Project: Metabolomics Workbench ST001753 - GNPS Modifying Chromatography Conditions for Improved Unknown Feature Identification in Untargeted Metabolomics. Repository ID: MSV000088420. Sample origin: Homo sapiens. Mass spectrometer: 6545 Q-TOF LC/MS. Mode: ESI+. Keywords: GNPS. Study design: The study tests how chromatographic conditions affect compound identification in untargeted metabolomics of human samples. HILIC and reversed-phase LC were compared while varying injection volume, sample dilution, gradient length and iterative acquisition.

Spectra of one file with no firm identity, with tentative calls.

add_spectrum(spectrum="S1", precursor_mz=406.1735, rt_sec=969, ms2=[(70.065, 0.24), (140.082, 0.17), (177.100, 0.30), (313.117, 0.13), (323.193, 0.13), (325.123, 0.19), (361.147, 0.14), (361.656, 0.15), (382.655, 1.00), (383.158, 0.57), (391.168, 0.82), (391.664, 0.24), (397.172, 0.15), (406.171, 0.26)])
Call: Low-mass fragments fit 70.065 C4H8N+. Commonly read as 70.065 (proline immonium), though other structures fit. No formula scored well. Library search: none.

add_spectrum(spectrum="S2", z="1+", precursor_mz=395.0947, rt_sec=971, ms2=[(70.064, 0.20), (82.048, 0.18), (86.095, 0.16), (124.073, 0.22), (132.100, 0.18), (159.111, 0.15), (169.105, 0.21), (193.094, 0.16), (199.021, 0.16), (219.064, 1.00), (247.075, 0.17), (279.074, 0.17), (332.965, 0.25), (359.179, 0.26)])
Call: Mass differences fit C6H8O6 to 219.064. Low-mass fragments fit 86.095 C5H12N+, 70.064 C4H8N+. Commonly read as 86.095 (leucine or isoleucine immonium), 70.064 (proline immonium), though other structures fit. No formula scored well. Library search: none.

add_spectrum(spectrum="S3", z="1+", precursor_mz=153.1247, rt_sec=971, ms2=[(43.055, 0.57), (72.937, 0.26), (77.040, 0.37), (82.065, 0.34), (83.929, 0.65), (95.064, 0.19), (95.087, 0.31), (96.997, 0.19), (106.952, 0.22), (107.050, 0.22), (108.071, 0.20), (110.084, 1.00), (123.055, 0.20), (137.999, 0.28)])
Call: Low-mass fragments fit 82.065 C5H8N+, 43.055 C3H7+. No formula scored well. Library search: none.
